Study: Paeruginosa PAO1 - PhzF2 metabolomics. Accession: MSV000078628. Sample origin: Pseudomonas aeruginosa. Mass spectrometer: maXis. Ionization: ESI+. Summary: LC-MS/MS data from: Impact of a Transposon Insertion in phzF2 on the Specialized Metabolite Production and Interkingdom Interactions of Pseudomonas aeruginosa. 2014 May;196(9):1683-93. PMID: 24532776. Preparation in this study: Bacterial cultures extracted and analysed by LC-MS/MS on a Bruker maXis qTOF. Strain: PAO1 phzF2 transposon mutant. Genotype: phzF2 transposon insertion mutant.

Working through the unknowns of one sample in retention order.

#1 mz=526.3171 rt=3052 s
354.303:208[C21H40NO3+] 342.307:223 341.306:999[C21H41O3+] 339.299:187 267.275:85 218.959:80 179.176:80 173.020:206[C3H10O6P+] 155.011:320[C3H8O5P+] 143.021:80 137.007:95[C3H5O6+] 129.988:80 124.999:80[C2H6O4P+] 106.049:249[C3H8NO3+]
Interpretation: Likely the lipid LPS 18:0 (C24H48NO9P, [M+H]+).

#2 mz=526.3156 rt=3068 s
354.300:207[C21H40NO3+] 353.319:119 343.314:181 342.314:347 341.304:999[C21H41O3+] 340.293:136 339.300:247 267.261:169 264.269:105[C18H34N+] 173.023:126 158.966:152 155.010:290[C3H8O5P+] 106.052:183 93.073:105
Interpretation: Tentatively the lipid LPS 18:0 (C24H48NO9P, [M+H]+).

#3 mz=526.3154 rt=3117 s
354.320:122 343.311:164 342.310:303 341.303:999[C21H41O3+] 335.020:85 175.038:74 173.024:100 169.197:87[C12H25+] 167.076:87 155.009:109[C3H8O5P+] 121.101:81[C9H13+] 106.052:227 98.989:111 98.975:83
Interpretation: Tentative composition C24H49NO9P+. Class: Glycerophospholipids.
